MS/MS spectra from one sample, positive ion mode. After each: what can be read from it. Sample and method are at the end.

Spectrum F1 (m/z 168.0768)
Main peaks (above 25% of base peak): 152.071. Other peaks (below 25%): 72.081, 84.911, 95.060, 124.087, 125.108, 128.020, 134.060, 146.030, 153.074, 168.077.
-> Composition C7H10N3O2+; not identified further. Another ion of the same compound would help confirm this. Some main peaks are unassigned, so the spectrum may be mixed. Observed at 0.2 min.

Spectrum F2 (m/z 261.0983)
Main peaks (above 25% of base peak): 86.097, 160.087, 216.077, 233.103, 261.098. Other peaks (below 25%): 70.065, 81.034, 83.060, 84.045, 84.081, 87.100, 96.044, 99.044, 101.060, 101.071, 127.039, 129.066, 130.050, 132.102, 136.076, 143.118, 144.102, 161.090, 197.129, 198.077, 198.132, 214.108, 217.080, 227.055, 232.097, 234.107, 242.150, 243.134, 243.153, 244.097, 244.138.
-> Mass differences fit CO to 233.103, CH3NO to 216.077. Small ions: 160.087 C9H10N3+, 144.102 C7H14NO2+, 143.118 C7H15N2O+, 132.102 C6H14NO2+, 129.066 C5H9N2O2+, 101.071 C4H9N2O+, 86.097 C5H12N+, 84.081 C5H10N+, 84.045 C4H6NO+, 83.060 C4H7N2+, 81.034 C5H5O+, 70.065 C4H8N+. Commonly read as 86.097 (leucine or isoleucine immonium), 84.045 (glutamate or glutamine fragment), though other structures fit. Formula candidates: C12H13N4O3+, score 0.32. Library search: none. Observed at 0.6 min.

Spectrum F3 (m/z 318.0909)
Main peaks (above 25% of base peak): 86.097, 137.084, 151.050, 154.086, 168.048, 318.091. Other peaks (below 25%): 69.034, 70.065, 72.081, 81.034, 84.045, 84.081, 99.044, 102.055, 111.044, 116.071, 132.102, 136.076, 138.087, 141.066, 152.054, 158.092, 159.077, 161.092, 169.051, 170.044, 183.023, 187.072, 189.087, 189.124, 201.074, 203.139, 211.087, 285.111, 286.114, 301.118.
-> C15H16N3O3S+; most likely C15H15N3O3S as [M+H]+. No structure assigned. This scan alone may not settle the call. Observed at 0.7 min.
Assigned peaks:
- 318.091: C15H16N3O3S+ (precursor)
- 285.111: C15H15N3O3+•
- 211.087: C13H11N2O+
- 168.048: C8H10NOS+
- 159.077: C6H11N2O3+
- 154.086: C8H12NO2+
- 151.050: C7H7N2O2+
- 141.066: C6H9N2O2+
- 137.084: C8H11NO+•
- 136.076: C8H10NO+
- 116.071: C5H10NO2+
- 102.055: C4H8NO2+
- 84.081: C5H10N+
- 72.081: C4H10N+
- 70.065: C4H8N+
- 69.034: C4H5O+

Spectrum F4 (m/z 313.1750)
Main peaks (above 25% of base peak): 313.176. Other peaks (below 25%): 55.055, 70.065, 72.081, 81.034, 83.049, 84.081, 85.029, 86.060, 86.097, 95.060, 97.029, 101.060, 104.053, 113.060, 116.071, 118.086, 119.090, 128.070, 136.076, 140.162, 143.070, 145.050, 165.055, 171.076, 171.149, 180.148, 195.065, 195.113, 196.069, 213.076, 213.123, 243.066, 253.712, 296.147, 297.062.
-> Best ion formula, uncertain: C15H25N2O5+. Observed at 0.9 min.
Assigned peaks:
- 313.176: C15H25N2O5+ (precursor)
- 213.123: C10H17N2O3+
- 213.076: C10H13O5+
- 195.113: C10H15N2O2+
- 195.065: C10H11O4+
- 171.149: C9H19N2O+
- 171.076: C7H11N2O3+
- 165.055: C9H9O3+
- 145.050: C6H9O4+
- 143.070: C7H11O3+
- 136.076: C8H10NO+
- 128.070: C6H10NO2+
- 118.086: C5H12NO2+
- 116.071: C5H10NO2+
- 113.060: C6H9O2+
- 101.060: C5H9O2+
- 97.029: C5H5O2+
- 95.060: C5H7N2+
- 86.097: C5H12N+
- 86.060: C4H8NO+
- 85.029: C4H5O2+
- 84.081: C5H10N+
- 83.049: C5H7O+
- 81.034: C5H5O+
- 72.081: C4H10N+
- 70.065: C4H8N+
- 55.055: C4H7+

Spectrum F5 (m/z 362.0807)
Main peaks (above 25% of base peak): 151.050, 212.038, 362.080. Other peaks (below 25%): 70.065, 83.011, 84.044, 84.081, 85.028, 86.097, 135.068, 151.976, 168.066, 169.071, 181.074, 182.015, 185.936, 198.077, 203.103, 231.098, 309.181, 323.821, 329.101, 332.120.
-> C16H16N3O5S+; most likely C16H15N3O5S as [M+H]+. No structure assigned. Class: Benzimidazoles. Observed at 1.2 min.
Assigned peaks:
- 362.080: C16H16N3O5S+ (precursor)
- 329.101: C16H15N3O5+•
- 212.038: C9H10NO3S+
- 198.077: C9H12NO4+
- 182.015: C7H6N2O2S+•
- 181.074: C9H11NO3+•
- 168.066: C8H10NO3+
- 151.050: C7H7N2O2+
- 135.068: C8H9NO+•
- 85.028: C4H5O2+
- 84.081: C5H10N+
- 84.044: C4H6NO+
- 70.065: C4H8N+

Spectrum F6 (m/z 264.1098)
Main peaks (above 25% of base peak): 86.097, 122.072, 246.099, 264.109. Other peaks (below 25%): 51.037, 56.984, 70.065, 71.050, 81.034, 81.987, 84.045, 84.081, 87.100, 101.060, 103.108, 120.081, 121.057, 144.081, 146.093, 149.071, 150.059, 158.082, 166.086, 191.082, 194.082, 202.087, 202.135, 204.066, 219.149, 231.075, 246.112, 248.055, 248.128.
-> Mass differences fit H2O to 246.099. Formula candidates: C11H14N5O3+, score 0.66. Top candidate: [M+H]+ of C11H13N5O3. Under C11H14N5O3+: fragments: 246.099 C11H12N5O2+, 191.082 C10H11N2O2+, 166.086 C9H12NO2+, 158.082 C7H12NO3+, 149.071 C8H9N2O+, 122.072 C6H8N3+, 120.081 C8H10N+, 101.060 C5H9O2+, 84.081 C5H10N+, 84.045 C4H6NO+, 81.034 C5H5O+, 71.050 C4H7O+, 70.065 C4H8N+. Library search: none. Observed at 1.2 min.

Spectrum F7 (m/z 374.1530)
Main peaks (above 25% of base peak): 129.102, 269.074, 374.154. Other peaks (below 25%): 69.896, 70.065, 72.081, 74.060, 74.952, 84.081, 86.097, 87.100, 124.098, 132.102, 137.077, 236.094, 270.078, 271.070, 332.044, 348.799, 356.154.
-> Formula candidates: C19H24N3O3S+, score 0.74. Top candidate: [M+H]+ of C19H23N3O3S. Under C19H24N3O3S+: peaks explained: 269.074 C15H13N2OS+, 132.102 C6H14NO2+, 129.102 C6H13N2O+, 86.097 C5H12N+, 84.081 C5H10N+, 72.081 C4H10N+, 70.065 C4H8N+. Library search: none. Observed at 1.4 min.

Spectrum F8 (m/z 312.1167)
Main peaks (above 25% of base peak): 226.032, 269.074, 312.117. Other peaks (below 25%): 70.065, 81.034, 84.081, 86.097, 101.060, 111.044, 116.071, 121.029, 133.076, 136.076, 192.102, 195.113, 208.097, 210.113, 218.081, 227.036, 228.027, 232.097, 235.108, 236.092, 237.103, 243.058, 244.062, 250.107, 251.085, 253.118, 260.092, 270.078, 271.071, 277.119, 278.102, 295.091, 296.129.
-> Formula candidates: C17H18N3OS+, score 0.91; C11H19N3NaO6+, score 0.08. Top candidate: [M+H]+ of C17H17N3OS. Under C17H18N3OS+: main product ions: 295.091 C17H15N2OS+, 269.074 C15H13N2OS+, 243.058 C13H11N2OS+, 226.032 C13H8NOS+, 84.081 C5H10N+, 70.065 C4H8N+. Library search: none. Observed at 1.4 min.

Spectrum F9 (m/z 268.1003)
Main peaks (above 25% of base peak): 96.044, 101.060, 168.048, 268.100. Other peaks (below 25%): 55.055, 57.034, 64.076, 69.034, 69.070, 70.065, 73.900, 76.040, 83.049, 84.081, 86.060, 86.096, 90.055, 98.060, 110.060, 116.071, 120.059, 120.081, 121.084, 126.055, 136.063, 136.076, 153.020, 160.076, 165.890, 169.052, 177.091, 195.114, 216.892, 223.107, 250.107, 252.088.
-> Formula candidates: C13H18NO3S+, score 0.80. Top candidate: [M+H]+ of C13H17NO3S. Under C13H18NO3S+: fragment formulas: 177.091 C11H13O2+, 168.048 C8H10NOS+, 160.076 C10H10NO+, 136.076 C8H10NO+, 126.055 C6H8NO2+, 120.081 C8H10N+, 116.071 C5H10NO2+, 110.060 C6H8NO+, 101.060 C5H9O2+, 98.060 C5H8NO+, 96.044 C5H6NO+, 90.055 C3H8NO2+, 86.096 C5H12N+, 86.060 C4H8NO+, 84.081 C5H10N+, 83.049 C5H7O+, 76.040 C2H6NO2+, 70.065 C4H8N+, 69.070 C5H9+, 69.034 C4H5O+, 57.034 C3H5O+, 55.055 C4H7+. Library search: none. Observed at 1.4 min.

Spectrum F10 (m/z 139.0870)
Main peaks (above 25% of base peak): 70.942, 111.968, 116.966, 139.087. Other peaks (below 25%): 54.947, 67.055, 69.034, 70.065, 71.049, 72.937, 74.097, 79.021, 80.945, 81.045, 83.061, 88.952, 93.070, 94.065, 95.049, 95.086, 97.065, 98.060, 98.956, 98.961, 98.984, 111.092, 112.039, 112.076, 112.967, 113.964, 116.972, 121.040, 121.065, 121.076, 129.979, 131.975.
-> Best ion formula, uncertain: C7H11N2O+. This scan alone may not settle the call. Some main peaks are unassigned, so the spectrum may be mixed. Observed at 1.5 min.

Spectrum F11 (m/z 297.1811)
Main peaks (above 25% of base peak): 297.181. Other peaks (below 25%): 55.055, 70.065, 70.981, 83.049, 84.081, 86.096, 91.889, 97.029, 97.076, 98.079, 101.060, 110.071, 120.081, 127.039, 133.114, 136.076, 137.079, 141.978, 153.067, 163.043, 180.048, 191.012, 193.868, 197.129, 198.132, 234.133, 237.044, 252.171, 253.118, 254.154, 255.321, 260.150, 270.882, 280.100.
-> Best ion formula, uncertain: C15H25N2O4+. Observed at 1.5 min.
Assigned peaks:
- 297.181: C15H25N2O4+ (precursor)
- 253.118: C12H17N2O4+ (C3H8 lost)
- 197.129: C10H17N2O2+
- 153.067: C7H9N2O2+
- 136.076: C8H10NO+
- 127.039: C6H7O3+
- 120.081: C8H10N+
- 101.060: C5H9O2+
- 97.076: C5H9N2+
- 97.029: C5H5O2+
- 86.096: C5H12N+
- 84.081: C5H10N+
- 83.049: C5H7O+
- 70.065: C4H8N+
- 55.055: C4H7+

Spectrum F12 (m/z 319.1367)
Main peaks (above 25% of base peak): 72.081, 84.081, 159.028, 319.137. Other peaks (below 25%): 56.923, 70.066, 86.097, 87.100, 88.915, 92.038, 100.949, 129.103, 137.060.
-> Small ions: 137.060 C8H9O2+, 129.103 C6H13N2O+, 86.097 C5H12N+, 84.081 C5H10N+, 72.081 C4H10N+, 70.066 C4H8N+. Commonly read as 86.097 (leucine or isoleucine immonium), 84.081 (lysine or pipecolate immonium), 70.066 (proline immonium), though other structures fit. No formula scored well. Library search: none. Observed at 1.6 min.

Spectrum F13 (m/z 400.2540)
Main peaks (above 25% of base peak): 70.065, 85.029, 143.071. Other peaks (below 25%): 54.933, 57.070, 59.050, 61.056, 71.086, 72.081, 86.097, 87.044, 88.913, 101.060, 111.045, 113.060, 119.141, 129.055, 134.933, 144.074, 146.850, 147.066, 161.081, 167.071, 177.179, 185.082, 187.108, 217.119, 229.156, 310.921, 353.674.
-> Best ion formula, uncertain: C17H38NO9+. Observed at 1.6 min.
Assigned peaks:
- 185.082: C9H13O4+
- 167.071: C9H11O3+
- 161.081: C7H13O4+
- 147.066: C6H11O4+
- 143.071: C7H11O3+
- 129.055: C6H9O3+
- 113.060: C6H9O2+
- 111.045: C6H7O2+
- 101.060: C5H9O2+
- 87.044: C4H7O2+
- 85.029: C4H5O2+
- 71.086: C5H11+
- 59.050: C3H7O+
- 57.070: C4H9+

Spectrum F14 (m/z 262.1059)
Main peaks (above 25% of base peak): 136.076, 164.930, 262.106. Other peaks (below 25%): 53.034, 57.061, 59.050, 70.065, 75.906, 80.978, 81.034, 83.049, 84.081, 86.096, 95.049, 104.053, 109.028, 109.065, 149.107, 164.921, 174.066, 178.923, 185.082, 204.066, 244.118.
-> Small ions: 136.076 C8H10NO+, 109.065 C7H9O+, 109.028 C6H5O2+, 95.049 C6H7O+, 86.096 C5H12N+, 84.081 C5H10N+, 83.049 C5H7O+, 81.034 C5H5O+, 70.065 C4H8N+, 59.050 C3H7O+. Commonly read as 136.076 (tyrosine immonium), 86.096 (leucine or isoleucine immonium), 84.081 (lysine or pipecolate immonium), though other structures fit. No formula scored well. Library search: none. Observed at 1.7 min.

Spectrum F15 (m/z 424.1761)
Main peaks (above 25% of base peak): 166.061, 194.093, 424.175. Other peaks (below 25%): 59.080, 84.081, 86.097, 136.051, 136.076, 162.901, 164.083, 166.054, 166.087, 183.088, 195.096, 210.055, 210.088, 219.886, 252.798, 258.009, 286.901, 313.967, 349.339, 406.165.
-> Mass differences fit H2O to 406.165. Small ions: 166.087 C9H12NO2+, 136.076 C8H10NO+, 86.097 C5H12N+, 84.081 C5H10N+. No formula scored well. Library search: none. Observed at 1.9 min.

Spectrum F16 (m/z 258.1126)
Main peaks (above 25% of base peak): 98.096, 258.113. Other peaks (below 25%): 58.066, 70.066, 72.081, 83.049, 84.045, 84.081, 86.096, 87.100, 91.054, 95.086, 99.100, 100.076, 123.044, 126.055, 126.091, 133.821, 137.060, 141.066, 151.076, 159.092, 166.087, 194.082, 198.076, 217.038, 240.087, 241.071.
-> Best ion formula, uncertain: C15H16NO3+. Observed at 1.9 min.
